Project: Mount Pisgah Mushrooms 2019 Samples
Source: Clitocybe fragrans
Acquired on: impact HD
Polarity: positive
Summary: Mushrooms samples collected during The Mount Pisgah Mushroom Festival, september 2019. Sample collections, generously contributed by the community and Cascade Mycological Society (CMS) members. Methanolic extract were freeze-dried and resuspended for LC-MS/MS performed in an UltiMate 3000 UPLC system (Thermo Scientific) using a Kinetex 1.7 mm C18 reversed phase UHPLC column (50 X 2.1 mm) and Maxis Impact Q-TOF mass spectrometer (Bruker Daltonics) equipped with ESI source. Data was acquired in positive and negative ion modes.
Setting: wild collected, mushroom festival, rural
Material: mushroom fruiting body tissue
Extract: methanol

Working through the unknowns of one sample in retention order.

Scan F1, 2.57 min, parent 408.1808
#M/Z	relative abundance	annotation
125.0197	0.12
136.0521	0.08
149.0729	0.07
163.0403	0.06
165.0557	0.06
166.1010	0.06	C5H16N3OS+
202.1147	0.06
207.0334	0.06
209.0484	0.14	C7H13O5S+
218.1122	0.05
228.0955	0.07
230.1173	0.05	C14H16NO2+
235.0302	0.13
245.1247	0.08
247.1393	0.04
248.1236	0.07	C9H18N3O5+
256.0926	0.07	C10H14N3O5+
258.1095	0.08	C10H16N3O5+
273.1209	0.47	C12H19NO6+•
274.1061	0.28
286.1422	0.04	C9H24N3O5S+
291.1328	0.37	C15H19N2O4+
292.1231	0.08
301.1536	0.05
305.1490	0.06	C16H21N2O4+
329.1512	0.09	C15H25N2O4S+ (loss of CH5NO3)
347.1614	0.21
348.1645	0.04
355.1322	0.05	C16H23N2O5S+ (loss of 2 H2O + NH3)
373.1422	1.00	C16H25N2O6S+ (loss of H2O + NH3)
374.1457	0.24
391.1536	0.83	C16H27N2O7S+ (loss of NH3)
392.1571	0.16
408.1811	0.04	C16H30N3O7S+ precursor
Best ion formula, uncertain: C16H30N3O7S+. Confidence 0.56.

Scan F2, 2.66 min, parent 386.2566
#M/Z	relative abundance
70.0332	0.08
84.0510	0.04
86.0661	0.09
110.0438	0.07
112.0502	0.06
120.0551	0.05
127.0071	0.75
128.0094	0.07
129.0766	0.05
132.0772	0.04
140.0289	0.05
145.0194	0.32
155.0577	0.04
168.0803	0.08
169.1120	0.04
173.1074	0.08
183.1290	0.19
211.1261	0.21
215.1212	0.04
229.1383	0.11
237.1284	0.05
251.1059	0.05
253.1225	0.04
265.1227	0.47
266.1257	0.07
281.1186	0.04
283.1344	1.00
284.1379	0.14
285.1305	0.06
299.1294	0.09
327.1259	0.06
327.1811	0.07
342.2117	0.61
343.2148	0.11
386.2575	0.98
By mass alone: 173.1074 C11H13N2+, 112.0502 C4H6N3O+.

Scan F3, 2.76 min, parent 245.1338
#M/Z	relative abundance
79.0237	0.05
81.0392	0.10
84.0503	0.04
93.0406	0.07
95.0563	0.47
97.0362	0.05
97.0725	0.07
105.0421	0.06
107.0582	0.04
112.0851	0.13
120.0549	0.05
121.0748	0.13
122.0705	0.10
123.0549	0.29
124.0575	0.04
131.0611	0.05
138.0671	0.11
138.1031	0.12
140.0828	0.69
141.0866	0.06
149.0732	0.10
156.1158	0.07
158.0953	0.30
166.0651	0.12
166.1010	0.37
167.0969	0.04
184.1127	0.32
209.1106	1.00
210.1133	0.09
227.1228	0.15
Mass differences fit H2O to 227.1228.

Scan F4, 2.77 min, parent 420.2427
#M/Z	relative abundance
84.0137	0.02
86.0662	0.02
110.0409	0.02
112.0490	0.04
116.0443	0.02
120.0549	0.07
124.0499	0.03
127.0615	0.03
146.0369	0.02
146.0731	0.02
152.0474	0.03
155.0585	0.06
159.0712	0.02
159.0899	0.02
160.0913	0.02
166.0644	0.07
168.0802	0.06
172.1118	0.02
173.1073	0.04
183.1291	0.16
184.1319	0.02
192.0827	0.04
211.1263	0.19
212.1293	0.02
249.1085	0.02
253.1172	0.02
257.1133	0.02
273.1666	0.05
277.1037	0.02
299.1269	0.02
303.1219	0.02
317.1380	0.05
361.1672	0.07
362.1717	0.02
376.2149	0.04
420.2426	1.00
Mass differences fit C3H9N to 361.1672. By mass alone: 173.1073 C11H13N2+, 172.1118 C12H14N+, 124.0499 C5H6N3O+, 120.0549 C6H6N3+.

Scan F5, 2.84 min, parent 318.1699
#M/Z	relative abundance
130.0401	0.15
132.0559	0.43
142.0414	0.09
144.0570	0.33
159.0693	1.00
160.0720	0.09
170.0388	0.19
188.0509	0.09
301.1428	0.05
Best ion formula, uncertain: C18H24NO4+. This scan alone may not settle the call.

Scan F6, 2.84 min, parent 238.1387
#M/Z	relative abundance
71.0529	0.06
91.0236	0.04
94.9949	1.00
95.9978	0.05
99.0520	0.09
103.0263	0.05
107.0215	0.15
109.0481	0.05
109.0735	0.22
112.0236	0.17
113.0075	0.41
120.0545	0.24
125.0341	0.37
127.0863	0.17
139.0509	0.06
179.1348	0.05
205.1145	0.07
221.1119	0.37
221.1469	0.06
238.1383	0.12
Mass differences fit NH3 to 221.1119.

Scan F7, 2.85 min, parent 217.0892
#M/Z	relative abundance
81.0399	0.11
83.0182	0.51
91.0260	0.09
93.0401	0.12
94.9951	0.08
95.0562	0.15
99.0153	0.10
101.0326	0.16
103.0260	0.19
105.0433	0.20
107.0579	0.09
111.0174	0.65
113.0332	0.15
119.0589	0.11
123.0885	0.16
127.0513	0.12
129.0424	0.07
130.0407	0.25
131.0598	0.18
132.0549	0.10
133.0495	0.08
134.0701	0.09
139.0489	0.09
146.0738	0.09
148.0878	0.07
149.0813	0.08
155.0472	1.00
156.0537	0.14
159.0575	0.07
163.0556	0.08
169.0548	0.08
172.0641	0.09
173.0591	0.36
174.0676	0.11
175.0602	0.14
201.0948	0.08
Unknown.

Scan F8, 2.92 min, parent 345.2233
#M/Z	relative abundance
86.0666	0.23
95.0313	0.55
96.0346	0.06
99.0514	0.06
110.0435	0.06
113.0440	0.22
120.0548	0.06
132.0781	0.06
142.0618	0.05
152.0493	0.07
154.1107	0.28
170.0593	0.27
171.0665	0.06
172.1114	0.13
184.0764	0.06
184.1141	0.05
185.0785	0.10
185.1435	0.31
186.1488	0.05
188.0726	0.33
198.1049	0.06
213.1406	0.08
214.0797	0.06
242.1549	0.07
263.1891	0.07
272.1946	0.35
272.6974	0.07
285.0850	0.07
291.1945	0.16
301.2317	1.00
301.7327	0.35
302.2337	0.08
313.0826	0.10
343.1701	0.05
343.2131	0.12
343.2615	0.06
Mass differences fit CO2 to 301.2317. By mass alone: 120.0548 C6H6N3+.

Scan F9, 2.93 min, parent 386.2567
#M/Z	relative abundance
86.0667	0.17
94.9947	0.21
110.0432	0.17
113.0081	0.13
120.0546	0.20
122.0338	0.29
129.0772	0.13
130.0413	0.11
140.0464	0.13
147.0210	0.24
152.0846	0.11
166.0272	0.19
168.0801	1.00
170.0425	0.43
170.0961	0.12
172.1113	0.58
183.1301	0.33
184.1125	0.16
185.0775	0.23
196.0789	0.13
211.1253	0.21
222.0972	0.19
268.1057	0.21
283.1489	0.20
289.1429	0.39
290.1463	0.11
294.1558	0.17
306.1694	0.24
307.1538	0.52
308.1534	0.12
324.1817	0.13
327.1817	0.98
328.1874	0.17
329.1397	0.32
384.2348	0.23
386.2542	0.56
Mass differences fit C3H9N to 327.1817. By mass alone: 172.1113 C12H14N+, 170.0961 C12H12N+.

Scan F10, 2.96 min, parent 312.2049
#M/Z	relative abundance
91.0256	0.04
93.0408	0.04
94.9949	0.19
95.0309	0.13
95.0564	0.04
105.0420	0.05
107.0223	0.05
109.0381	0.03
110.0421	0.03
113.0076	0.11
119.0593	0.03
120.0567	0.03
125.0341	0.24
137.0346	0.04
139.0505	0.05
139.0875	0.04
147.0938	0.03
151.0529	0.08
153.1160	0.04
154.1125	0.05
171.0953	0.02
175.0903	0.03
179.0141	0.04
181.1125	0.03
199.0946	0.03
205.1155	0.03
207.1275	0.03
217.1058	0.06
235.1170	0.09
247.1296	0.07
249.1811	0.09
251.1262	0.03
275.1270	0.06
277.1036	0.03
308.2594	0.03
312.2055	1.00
By mass alone: 139.0875 C7H11N2O+, 139.0505 C6H7N2O2+.

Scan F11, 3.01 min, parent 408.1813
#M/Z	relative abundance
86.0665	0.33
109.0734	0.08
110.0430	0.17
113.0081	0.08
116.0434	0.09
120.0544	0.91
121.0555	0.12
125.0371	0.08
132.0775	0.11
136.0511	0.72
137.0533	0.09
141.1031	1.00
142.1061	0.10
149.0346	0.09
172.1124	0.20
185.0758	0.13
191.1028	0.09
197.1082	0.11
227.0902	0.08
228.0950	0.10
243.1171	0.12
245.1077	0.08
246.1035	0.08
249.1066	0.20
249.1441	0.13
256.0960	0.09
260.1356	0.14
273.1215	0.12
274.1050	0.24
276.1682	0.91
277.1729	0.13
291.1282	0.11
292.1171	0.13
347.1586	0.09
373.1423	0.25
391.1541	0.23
Mass differences fit NH3 to 391.1541, H2O + NH3 to 373.1423. By mass alone: 172.1124 C12H14N+, 141.1031 C7H13N2O+.

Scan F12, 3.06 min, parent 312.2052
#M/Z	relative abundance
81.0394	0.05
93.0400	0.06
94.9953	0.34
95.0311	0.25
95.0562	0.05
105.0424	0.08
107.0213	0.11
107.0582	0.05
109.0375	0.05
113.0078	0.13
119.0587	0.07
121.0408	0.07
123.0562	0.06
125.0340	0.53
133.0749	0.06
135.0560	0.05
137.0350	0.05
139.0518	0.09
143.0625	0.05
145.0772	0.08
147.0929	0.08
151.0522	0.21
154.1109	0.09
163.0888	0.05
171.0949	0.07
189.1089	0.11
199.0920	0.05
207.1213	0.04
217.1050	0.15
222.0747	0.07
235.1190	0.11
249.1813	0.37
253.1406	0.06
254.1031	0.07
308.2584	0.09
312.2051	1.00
Not annotated.

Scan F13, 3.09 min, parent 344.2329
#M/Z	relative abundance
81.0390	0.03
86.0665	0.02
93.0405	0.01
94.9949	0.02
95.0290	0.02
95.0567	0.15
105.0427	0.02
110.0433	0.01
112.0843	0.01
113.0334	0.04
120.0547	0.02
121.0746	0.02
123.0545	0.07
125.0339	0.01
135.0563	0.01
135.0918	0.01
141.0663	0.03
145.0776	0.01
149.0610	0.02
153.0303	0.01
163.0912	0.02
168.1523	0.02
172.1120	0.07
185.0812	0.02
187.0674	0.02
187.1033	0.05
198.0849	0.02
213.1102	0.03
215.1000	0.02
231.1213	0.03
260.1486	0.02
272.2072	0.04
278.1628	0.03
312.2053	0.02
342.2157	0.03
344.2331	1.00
Mass differences fit CH4O to 312.2053. By mass alone: 172.1120 C12H14N+, 135.0918 C8H11N2+, 125.0339 C5H5N2O2+.

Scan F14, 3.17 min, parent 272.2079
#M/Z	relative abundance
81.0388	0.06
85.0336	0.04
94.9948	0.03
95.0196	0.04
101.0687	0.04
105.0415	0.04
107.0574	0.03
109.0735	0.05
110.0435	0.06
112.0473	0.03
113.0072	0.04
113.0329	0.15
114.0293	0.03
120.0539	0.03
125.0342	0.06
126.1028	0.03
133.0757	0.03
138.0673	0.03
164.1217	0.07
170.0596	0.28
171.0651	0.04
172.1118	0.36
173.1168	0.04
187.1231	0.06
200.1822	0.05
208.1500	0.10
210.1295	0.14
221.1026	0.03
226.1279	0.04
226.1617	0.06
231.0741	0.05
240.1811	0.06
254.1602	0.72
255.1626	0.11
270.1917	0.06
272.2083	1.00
No annotation.

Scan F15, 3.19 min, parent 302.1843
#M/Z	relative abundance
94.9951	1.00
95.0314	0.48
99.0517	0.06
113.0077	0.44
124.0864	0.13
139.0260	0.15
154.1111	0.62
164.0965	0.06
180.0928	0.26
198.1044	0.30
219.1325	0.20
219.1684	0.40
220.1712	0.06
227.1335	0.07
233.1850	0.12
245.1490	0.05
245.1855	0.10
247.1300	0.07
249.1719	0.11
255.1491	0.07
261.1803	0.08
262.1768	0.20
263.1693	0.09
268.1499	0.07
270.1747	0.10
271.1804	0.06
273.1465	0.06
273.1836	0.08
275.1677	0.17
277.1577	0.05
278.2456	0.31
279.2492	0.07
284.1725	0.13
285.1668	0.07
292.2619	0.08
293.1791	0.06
Mass differences fit H2O to 284.1725. By mass alone: 124.0864 C6H10N3+.
